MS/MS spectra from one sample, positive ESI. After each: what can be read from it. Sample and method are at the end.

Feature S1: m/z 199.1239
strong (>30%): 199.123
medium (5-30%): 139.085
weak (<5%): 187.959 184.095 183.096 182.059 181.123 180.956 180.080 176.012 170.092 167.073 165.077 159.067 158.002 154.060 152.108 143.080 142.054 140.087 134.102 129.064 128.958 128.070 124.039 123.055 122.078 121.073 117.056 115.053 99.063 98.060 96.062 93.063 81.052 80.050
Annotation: Ion formula C13H15N2+; adduct and structure open. A better scan would help confirm this. Elutes at 3.4 min.

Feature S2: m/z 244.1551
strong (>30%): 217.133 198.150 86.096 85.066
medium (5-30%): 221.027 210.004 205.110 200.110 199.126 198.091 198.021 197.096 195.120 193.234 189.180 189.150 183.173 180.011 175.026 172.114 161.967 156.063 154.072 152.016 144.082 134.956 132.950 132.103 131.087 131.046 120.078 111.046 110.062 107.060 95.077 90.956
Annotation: Best ion formula, uncertain: C12H22NO4+. Elutes at 3.5 min.

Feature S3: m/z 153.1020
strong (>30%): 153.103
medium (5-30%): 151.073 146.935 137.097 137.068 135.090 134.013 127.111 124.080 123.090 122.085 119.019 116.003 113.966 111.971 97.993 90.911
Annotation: Best ion formula, uncertain: C8H13N2O+. A better scan would help confirm this. Elutes at 3.6 min.

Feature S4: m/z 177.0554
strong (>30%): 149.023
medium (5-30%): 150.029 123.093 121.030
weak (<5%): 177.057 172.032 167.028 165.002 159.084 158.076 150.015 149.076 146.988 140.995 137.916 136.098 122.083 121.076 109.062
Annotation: [M+H-H2O]+ of C10H10O4; best candidate, uncertain: Monoethyl phthalate, CCOC(=O)c1ccccc1C(=O)O. (p = 0.51). Elutes at 3.7 min.
Chance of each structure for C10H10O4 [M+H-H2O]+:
Monoethyl phthalate, CCOC(=O)c1ccccc1C(=O)O: 0.51
not listed: 0.49
Peak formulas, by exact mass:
177.057 C10H9O3+ (precursor)
149.023 C8H5O3+
121.030 C7H5O2+

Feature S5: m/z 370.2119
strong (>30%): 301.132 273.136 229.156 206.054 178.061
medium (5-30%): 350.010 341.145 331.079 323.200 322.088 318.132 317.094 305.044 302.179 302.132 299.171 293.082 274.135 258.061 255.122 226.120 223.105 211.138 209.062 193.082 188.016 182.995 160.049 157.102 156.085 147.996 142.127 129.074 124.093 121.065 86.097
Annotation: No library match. Formula: undetermined. Fragments with one fitting formula: 157.102 C12H13+, 86.097 C5H12N+. Elutes at 3.5 min.

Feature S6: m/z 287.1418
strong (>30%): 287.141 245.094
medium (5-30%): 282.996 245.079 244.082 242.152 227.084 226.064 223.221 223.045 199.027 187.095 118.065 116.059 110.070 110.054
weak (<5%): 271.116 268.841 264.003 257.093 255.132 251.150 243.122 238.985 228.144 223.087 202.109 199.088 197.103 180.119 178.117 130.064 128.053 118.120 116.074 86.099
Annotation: Best ion formula, uncertain: C16H19N2O3+. A better scan would help confirm this. Elutes at 3.7 min.

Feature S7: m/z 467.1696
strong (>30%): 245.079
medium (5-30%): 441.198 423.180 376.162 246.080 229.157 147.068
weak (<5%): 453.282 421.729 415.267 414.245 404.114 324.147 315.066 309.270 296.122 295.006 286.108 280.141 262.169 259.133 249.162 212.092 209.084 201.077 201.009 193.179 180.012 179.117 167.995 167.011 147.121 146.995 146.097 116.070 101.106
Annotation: [2M+Na]+ of C12H14O4; best candidate, uncertain: Diethyl phthalate, CCOC(=O)c1ccccc1C(=O)OCC. Another ion of the same compound would help confirm this. (p = 0.59). Elutes at 3.7 min.
Peak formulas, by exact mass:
423.180 C23H28NaO6+

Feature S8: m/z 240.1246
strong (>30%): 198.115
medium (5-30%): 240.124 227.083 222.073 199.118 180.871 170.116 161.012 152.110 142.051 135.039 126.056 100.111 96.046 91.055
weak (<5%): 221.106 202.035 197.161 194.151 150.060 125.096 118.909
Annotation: Best ion formula, uncertain: C12H18NO4+. A better scan would help confirm this. Much of the strong signal is not assigned to this ion. Elutes at 3.4 min.

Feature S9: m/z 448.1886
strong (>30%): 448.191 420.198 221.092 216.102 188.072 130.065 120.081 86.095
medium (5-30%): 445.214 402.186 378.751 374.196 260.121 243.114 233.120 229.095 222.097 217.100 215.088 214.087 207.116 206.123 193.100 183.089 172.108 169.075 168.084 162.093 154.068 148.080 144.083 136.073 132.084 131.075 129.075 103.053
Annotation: Best ion formula, uncertain: C25H26N3O5+. A better scan would help confirm this. (p = 0.79). Elutes at 3.4 min.
Peak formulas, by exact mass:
448.191 C25H26N3O5+ (precursor)
260.121 C17H14N3+
243.114 C14H15N2O2+
221.092 C11H13N2O3+
217.100 C17H13+
216.102 C13H14NO2+
215.088 C17H11+
214.087 C13H12NO2+
207.116 C16H15+
193.100 C15H13+
188.072 C11H10NO2+
172.108 C7H14N3O2+
169.075 C11H9N2+
162.093 C10H12NO+
130.065 C9H8N+
120.081 C8H10N+
103.053 C8H7+

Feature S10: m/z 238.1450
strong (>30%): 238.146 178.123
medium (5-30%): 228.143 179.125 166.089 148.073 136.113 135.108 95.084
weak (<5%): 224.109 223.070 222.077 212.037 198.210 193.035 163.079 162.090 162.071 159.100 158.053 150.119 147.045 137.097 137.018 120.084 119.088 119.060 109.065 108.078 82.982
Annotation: Likely formula C13H19NO3 ([M+H]+, ion C13H20NO3+). A better scan would help confirm this. (p = 0.83). Elutes at 3.5 min.
Peak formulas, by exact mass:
238.146 C13H20NO3+ (precursor)
178.123 C11H16NO+
136.113 C9H14N+
95.084 C7H11+

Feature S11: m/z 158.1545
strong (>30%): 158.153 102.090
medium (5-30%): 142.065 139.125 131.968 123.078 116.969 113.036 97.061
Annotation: Best ion formula, uncertain: C9H20NO+. Elutes at 3.4 min.

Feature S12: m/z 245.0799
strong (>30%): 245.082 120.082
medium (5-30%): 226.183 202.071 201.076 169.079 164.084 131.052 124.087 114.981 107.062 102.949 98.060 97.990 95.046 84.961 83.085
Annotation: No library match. Formula: undetermined. Fragments with one fitting formula: 83.085 C6H11+. Elutes at 3.7 min.

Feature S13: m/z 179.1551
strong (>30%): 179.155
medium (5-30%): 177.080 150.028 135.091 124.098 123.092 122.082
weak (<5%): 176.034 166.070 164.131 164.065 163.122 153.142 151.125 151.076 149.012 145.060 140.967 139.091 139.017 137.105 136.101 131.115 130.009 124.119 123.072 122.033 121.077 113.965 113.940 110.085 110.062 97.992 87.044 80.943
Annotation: Likely formula C11H18N2 ([M+H]+, ion C11H19N2+). Elutes at 3.7 min.

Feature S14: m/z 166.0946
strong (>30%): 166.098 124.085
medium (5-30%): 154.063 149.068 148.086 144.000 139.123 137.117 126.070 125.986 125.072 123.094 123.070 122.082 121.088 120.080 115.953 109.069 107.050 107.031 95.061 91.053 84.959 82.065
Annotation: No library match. Formula: undetermined. Precursor loses NH3 to 149.068, C2H2O to 124.085. Elutes at 3.5 min.

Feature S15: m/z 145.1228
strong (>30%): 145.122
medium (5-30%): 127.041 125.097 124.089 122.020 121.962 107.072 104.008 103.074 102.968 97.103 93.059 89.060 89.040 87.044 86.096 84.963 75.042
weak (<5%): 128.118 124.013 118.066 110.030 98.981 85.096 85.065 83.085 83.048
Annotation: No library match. Formula: undetermined. Precursor loses C4H8 to 89.060. Fragments with one fitting formula: 89.060 C4H9O2+, 87.044 C4H7O2+, 83.085 C6H11+. Elutes at 3.6 min.

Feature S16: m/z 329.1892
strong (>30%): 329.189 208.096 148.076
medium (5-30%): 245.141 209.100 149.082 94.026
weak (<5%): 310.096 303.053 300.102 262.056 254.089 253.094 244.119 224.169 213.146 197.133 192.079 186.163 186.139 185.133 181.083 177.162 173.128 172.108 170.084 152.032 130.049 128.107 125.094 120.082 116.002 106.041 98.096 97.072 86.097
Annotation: Likely formula C19H24N2O3 ([M+H]+, ion C19H25N2O3+). A better scan would help confirm this. (p = 0.74). Elutes at 3.6 min.
Peak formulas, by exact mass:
329.189 C19H25N2O3+ (precursor)
208.096 C11H14NO3+
148.076 C9H10NO+

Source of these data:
Species named by the depositors: Escherichia coli
Mass spectrometer: maXis 4G
Medium: tryptic soy broth
Extract: solid-phase extraction, methanol eluate
Material: culture supernatant
Dataset: AMG Bloom Attack
Tags: bacteria, cultures, bloom
Accession: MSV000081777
